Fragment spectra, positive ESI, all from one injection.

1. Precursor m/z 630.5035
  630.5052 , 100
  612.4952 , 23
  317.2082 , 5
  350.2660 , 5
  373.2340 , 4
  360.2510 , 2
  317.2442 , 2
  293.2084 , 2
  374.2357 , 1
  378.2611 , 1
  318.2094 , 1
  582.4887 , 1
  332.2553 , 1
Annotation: Best ion formula, uncertain: C37H69NNaO5+. Estimated probability 0.51. Retention 483 s.
Peaks:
- 293.2084: C16H30NaO3+
- 317.2082: C18H30NaO3+
- 317.2442: C19H34NaO2+
- 350.2660: C19H37NNaO3+
- 360.2510: C20H35NNaO3+
- 373.2340: C21H34NaO4+
- 612.4952: C37H67NNaO4+
- 630.5052: precursor

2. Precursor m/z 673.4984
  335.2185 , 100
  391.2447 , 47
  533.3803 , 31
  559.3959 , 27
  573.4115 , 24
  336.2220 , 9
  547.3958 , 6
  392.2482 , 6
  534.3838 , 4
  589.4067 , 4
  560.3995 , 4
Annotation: Best ion formula, uncertain: C39H70NaO7+. Retention 471 s.
Peaks:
- 335.2185: C18H32NaO4+
- 391.2447: C21H36NaO5+
- 533.3803: C30H54NaO6+
- 547.3958: C31H56NaO6+
- 559.3959: C32H56NaO6+
- 573.4115: C33H58NaO6+

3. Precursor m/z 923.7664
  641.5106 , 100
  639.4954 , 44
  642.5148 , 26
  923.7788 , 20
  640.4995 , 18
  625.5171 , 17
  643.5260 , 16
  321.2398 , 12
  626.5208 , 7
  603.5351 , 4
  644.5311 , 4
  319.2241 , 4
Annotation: Ion C57H104NaO7+, likely [M+Na]+ of C57H104O7; structure open. Likely class: Glycerolipids. Estimated probability 0.98. Retention 479 s.
Peaks:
- 321.2398: C18H34NaO3+
- 603.5351: C39H71O4+
- 639.4954: C39H68NaO5+
- 641.5106: C39H70NaO5+
- 643.5260: C39H72NaO5+

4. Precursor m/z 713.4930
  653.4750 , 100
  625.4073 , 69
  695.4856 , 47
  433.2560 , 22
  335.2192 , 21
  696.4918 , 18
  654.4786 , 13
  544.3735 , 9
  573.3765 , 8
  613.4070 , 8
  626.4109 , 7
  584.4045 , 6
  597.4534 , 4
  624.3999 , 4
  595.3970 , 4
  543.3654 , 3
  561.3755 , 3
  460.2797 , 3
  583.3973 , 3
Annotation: Best ion formula, uncertain: C41H70NaO8+. Retention 476 s.
Peaks:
- 335.2192: C18H32NaO4+
- 433.2560: C23H38NaO6+
- 613.4070: C35H58NaO7+
- 625.4073: C36H58NaO7+
- 653.4750: C39H66NaO6+
- 695.4856: C41H68NaO7+

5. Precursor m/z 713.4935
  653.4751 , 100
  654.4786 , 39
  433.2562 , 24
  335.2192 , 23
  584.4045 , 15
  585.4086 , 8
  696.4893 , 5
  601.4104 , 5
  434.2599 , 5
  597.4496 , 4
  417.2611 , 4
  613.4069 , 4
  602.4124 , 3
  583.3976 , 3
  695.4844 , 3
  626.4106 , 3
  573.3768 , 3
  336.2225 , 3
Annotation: Ion C41H70NaO8+, likely [M+Na]+ of C41H70O8; structure open. Estimated probability 0.81. Retention 478 s.
Peaks:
- 335.2192: C18H32NaO4+
- 417.2611: C23H38NaO5+
- 433.2562: C23H38NaO6+
- 584.4045: C34H57NaO6+•
- 601.4104: C36H57O7+
- 613.4069: C35H58NaO7+
- 653.4751: C39H66NaO6+

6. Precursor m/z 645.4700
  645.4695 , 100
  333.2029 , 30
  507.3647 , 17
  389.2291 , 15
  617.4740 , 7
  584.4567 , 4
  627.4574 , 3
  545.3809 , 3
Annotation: Best ion formula, uncertain: C37H66NaO7+. Estimated probability 0.56. Retention 481 s.
Peaks:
- 333.2029: C18H30NaO4+
- 389.2291: C21H34NaO5+
- 507.3647: C28H52NaO6+
- 545.3809: C31H54NaO6+
- 617.4740: C36H66NaO6+
- 627.4574: C37H64NaO6+
- 645.4695: precursor

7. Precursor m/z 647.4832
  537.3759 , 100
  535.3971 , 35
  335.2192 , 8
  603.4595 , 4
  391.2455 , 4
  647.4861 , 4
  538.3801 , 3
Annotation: Tentative formulas, best first: C37H68NaO7+ 0.33. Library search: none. Retention 462 s.

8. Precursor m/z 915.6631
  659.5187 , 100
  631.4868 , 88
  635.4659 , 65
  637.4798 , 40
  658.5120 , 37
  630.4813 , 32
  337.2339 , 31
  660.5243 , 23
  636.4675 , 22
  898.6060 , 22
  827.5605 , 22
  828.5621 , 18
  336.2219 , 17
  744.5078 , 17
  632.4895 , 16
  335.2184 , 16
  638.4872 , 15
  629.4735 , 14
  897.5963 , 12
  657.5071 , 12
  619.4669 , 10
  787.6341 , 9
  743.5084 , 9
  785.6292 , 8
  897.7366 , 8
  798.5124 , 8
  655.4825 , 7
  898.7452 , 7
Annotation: Best ion formula, uncertain: C56H92NaO8+. This ion alone may not settle the call. Retention 485 s.

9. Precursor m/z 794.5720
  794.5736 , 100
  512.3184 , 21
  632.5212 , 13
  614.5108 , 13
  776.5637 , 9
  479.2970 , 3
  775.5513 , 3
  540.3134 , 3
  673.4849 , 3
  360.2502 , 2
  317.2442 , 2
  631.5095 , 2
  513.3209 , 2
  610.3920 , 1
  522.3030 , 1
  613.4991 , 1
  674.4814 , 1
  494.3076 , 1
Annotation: Best ion formula, uncertain: C43H81NNaO10+. Estimated probability 0.51. Retention 472 s.
Peaks:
- 317.2442: C19H34NaO2+
- 360.2502: C20H35NNaO3+
- 479.2970: C25H44NaO7+
- 494.3076: C25H45NNaO7+
- 512.3184: C25H47NNaO8+
- 522.3030: C26H45NNaO8+
- 540.3134: C26H47NNaO9+
- 610.3920: C31H57NNaO9+
- 613.4991: C34H70NaO7+
- 614.5108: C37H69NNaO4+
- 632.5212: C37H71NNaO5+
- 673.4849: C35H70NaO10+
- 776.5637: C43H79NNaO9+
- 794.5736: precursor

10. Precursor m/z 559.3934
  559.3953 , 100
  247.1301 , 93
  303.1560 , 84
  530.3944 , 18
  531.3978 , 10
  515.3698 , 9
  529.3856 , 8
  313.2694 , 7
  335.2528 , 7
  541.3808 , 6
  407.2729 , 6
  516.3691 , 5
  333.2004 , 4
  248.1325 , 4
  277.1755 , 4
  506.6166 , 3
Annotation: Best ion formula, uncertain: C32H56NaO6+. Retention 486 s.
Peaks:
- 247.1301: C13H20NaO3+
- 303.1560: C16H24NaO4+
- 515.3698: C30H52NaO5+
- 529.3856: C31H54NaO5+
- 530.3944: C31H55NaO5+•
- 559.3953: precursor

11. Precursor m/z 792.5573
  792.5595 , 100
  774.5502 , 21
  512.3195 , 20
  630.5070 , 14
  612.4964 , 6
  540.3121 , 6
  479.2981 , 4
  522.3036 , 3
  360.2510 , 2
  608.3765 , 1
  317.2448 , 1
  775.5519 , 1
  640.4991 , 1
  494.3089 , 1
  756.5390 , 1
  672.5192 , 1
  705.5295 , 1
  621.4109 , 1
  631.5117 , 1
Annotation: Probably HexCer 37:3;O4, C43H79NO10, as [M+Na]+. Estimated probability 0.77. Retention 453 s.
Peaks:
- 317.2448: C19H34NaO2+
- 360.2510: C20H35NNaO3+
- 522.3036: C26H45NNaO8+
- 540.3121: C26H47NNaO9+
- 608.3765: C31H55NNaO9+
- 612.4964: C37H67NNaO4+
- 640.4991: C33H70NO10+
- 774.5502: C43H77NNaO9+
- 792.5595: precursor

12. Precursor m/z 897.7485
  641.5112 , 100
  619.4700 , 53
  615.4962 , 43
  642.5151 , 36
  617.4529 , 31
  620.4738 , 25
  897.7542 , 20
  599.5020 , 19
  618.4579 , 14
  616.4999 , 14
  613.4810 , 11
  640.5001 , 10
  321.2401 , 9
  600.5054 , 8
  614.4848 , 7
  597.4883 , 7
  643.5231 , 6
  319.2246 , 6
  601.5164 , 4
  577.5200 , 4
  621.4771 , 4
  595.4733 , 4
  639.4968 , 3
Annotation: Best ion formula, uncertain: C55H102NaO7+. The call may need more than this one scan. Retention 479 s.

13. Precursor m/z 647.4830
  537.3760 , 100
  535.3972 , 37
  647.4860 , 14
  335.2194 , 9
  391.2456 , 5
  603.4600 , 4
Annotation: Tentative formulas, best first: C37H68NaO7+ 0.40. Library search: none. Retention 462 s.

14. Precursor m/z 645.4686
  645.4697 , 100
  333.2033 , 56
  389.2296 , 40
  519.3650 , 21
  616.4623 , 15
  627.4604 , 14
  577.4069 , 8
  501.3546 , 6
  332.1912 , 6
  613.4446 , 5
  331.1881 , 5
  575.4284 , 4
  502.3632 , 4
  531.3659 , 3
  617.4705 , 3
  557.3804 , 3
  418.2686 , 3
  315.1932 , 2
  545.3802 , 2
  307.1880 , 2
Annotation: Neutral losses: H2O to 627.4604, C5H8 to 577.4069. Tentative formulas, best first: C37H66NaO7+ 0.21. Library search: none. Retention 450 s.

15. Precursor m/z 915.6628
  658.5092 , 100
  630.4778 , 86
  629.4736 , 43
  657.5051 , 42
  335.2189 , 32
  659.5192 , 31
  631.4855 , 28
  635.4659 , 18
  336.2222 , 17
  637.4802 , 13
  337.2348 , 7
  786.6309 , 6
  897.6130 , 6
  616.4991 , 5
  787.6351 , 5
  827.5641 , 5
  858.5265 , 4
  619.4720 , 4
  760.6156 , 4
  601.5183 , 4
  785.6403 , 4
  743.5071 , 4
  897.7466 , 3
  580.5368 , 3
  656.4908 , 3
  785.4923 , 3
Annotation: The ion is C56H92NaO8+. This ion alone may not settle the call. Retention 484 s.

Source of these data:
Organism or sample type: Aspergillus sp. 3G and Phellinus noxius
Acquired on: LTQ Orbitrap Elite
Preparation in this study: Coculture extract analysed by LC-MS/MS on an LTQ Orbitrap Elite in positive mode.
Treatment: co-culture with Phellinus noxius
Strain: 3G
Method: positive mode, LTQ Orbitrap Elite
Study: Aspergillus 3G cocultured with Phellinus noxius
MassIVE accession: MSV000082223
